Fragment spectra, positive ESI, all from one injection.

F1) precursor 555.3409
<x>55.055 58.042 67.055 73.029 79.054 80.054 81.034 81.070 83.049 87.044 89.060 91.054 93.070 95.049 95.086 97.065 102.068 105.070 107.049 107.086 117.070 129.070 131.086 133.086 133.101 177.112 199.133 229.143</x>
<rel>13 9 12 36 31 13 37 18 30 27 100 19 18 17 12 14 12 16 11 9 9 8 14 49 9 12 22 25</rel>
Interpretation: Fragments with one fitting formula: 131.086 C10H11+, 129.070 C10H9+, 117.070 C9H9+, 107.086 C8H11+, 107.049 C7H7O+, 105.070 C8H9+, 97.065 C6H9O+, 95.086 C7H11+, 95.049 C6H7O+, 93.070 C7H9+, 91.054 C7H7+, 89.060 C4H9O2+, 87.044 C4H7O2+, 83.049 C5H7O+, 81.070 C6H9+, 81.034 C5H5O+, 79.054 C6H7+, 73.029 C3H5O2+, 67.055 C5H7+, 55.055 C4H7+. No confident formula. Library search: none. Eluted at 259 s.

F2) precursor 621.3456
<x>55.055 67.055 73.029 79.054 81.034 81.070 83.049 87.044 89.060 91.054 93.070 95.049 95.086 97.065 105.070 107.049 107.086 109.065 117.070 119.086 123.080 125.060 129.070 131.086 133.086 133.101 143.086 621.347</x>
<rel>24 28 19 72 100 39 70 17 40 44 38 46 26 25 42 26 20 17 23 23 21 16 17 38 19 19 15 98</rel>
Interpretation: C28H54NaO13+; most likely C28H54O13 as [M+Na]+. No structure assigned. This ion alone may not settle the call. Eluted at 260 s.
Peaks: 621.347 C28H54NaO13+ precursor; 143.086 C11H11+; 131.086 C10H11+; 129.070 C10H9+; 125.060 C7H9O2+; 123.080 C8H11O+; 119.086 C9H11+; 117.070 C9H9+; 109.065 C7H9O+; 107.086 C8H11+; 107.049 C7H7O+; 105.070 C8H9+; 97.065 C6H9O+; 95.086 C7H11+; 95.049 C6H7O+; 93.070 C7H9+; 91.054 C7H7+; 89.060 C4H9O2+; 87.044 C4H7O2+; 83.049 C5H7O+; 81.070 C6H9+; 81.034 C5H5O+; 79.054 C6H7+; 73.029 C3H5O2+; 67.055 C5H7+; 55.055 C4H7+

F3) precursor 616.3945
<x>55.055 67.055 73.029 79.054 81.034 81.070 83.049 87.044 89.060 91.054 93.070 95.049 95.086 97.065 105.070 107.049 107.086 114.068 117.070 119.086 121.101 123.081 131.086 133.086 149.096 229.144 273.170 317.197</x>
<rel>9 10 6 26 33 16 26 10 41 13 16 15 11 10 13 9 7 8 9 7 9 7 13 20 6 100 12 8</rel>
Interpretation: Fragments with one fitting formula: 149.096 C10H13O+, 131.086 C10H11+, 123.081 C8H11O+, 121.101 C9H13+, 119.086 C9H11+, 117.070 C9H9+, 107.086 C8H11+, 107.049 C7H7O+, 105.070 C8H9+, 97.065 C6H9O+, 95.086 C7H11+, 95.049 C6H7O+, 93.070 C7H9+, 91.054 C7H7+, 89.060 C4H9O2+, 87.044 C4H7O2+, 83.049 C5H7O+, 81.070 C6H9+, 81.034 C5H5O+, 79.054 C6H7+, 73.029 C3H5O2+, 67.055 C5H7+, 55.055 C4H7+. Tentative formulas, best first: C30H60NNaO8P+ (100% of fragment height). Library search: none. Eluted at 260 s.

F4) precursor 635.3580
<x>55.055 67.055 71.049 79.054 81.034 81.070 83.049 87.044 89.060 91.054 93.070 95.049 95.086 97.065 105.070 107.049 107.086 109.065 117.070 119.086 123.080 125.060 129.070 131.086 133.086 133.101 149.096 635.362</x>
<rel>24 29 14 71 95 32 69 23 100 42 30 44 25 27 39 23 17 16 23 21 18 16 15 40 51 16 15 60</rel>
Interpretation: Tentative formulas, best first: C38H51O8+ (100% of fragment height). The first would be C38H50O8 as [M+H]+. Under C38H51O8+: fragments: 149.096 C10H13O+, 131.086 C10H11+, 129.070 C10H9+, 125.060 C7H9O2+, 123.080 C8H11O+, 119.086 C9H11+, 117.070 C9H9+, 109.065 C7H9O+, 107.086 C8H11+, 107.049 C7H7O+, 105.070 C8H9+, 97.065 C6H9O+, 95.086 C7H11+, 95.049 C6H7O+, 93.070 C7H9+, 91.054 C7H7+, 87.044 C4H7O2+, 83.049 C5H7O+, 81.070 C6H9+, 81.034 C5H5O+, 79.054 C6H7+, 71.049 C4H7O+, 67.055 C5H7+, 55.055 C4H7+. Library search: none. Eluted at 258 s.

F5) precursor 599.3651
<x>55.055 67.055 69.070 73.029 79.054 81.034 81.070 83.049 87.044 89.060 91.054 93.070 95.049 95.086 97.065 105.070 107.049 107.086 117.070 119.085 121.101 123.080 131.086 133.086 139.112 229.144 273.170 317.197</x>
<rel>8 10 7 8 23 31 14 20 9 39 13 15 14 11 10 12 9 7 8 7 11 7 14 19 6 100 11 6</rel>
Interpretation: Tentative composition C28H55O13+. This ion alone may not settle the call. Eluted at 259 s.
Peaks: 317.197 C16H29O6+; 273.170 C14H25O5+; 229.144 C12H21O4+; 139.112 C9H15O+; 131.086 C10H11+; 123.080 C8H11O+; 121.101 C9H13+; 119.085 C9H11+; 117.070 C9H9+; 107.086 C8H11+; 107.049 C7H7O+; 105.070 C8H9+; 97.065 C6H9O+; 95.086 C7H11+; 95.049 C6H7O+; 93.070 C7H9+; 91.054 C7H7+; 89.060 C4H9O2+; 87.044 C4H7O2+; 83.049 C5H7O+; 81.070 C6H9+; 81.034 C5H5O+; 79.054 C6H7+; 73.029 C3H5O2+; 69.070 C5H9+; 67.055 C5H7+; 55.055 C4H7+

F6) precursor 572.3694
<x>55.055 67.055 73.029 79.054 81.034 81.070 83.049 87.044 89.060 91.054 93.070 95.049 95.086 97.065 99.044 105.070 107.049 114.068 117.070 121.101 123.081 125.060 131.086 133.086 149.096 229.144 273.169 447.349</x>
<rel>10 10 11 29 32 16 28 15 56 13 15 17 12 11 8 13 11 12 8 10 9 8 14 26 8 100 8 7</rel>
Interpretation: Fragments with one fitting formula: 149.096 C10H13O+, 131.086 C10H11+, 125.060 C7H9O2+, 123.081 C8H11O+, 121.101 C9H13+, 117.070 C9H9+, 107.049 C7H7O+, 105.070 C8H9+, 99.044 C5H7O2+, 97.065 C6H9O+, 95.086 C7H11+, 95.049 C6H7O+, 93.070 C7H9+, 91.054 C7H7+, 89.060 C4H9O2+, 87.044 C4H7O2+, 83.049 C5H7O+, 81.070 C6H9+, 81.034 C5H5O+, 79.054 C6H7+, 73.029 C3H5O2+, 67.055 C5H7+, 55.055 C4H7+. Tentative formulas, best first: C30H55NO7P+ (100% of fragment height). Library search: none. Eluted at 258 s.

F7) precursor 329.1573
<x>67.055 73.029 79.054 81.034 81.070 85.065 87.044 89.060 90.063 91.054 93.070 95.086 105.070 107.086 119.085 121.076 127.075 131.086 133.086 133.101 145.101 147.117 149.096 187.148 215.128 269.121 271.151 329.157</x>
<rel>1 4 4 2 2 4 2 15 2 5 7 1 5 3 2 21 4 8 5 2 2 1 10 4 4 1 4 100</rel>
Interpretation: Tentative composition C14H26NaO7+. This spectrum alone may not be enough to confirm it. Eluted at 259 s.
Peaks: 329.157 C14H26NaO7+ precursor; 271.151 C12H24NaO5+ loss of C2H2O2; 215.128 C11H19O4+; 149.096 C10H13O+; 147.117 C11H15+; 145.101 C11H13+; 131.086 C10H11+; 127.075 C7H11O2+; 119.085 C9H11+; 107.086 C8H11+; 105.070 C8H9+; 95.086 C7H11+; 93.070 C7H9+; 91.054 C7H7+; 89.060 C4H9O2+; 87.044 C4H7O2+; 85.065 C5H9O+; 81.070 C6H9+; 81.034 C5H5O+; 79.054 C6H7+; 73.029 C3H5O2+; 67.055 C5H7+

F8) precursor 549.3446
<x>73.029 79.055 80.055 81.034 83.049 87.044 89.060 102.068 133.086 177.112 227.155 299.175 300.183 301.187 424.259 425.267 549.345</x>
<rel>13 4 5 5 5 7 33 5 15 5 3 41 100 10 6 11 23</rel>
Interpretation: Fragments with one fitting formula: 89.060 C4H9O2+, 87.044 C4H7O2+, 81.034 C5H5O+, 73.029 C3H5O2+. No confident formula. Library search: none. Eluted at 259 s.

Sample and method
Organism: Homo sapiens
MS platform: Q Exactive
Study design: Study assesses how swabs used for collecting fecal samples affect LC-MS metabolomics. Swab types S1, S2 and S3 were extracted with water, ethanol or methanol at different concentrations, alongside swab-free blanks and fecal dilution series.
Material: feces
Extract: 50% methanol
Method: C18 RP-UHPLC Q Exactive positive
Swab type: S1
Study: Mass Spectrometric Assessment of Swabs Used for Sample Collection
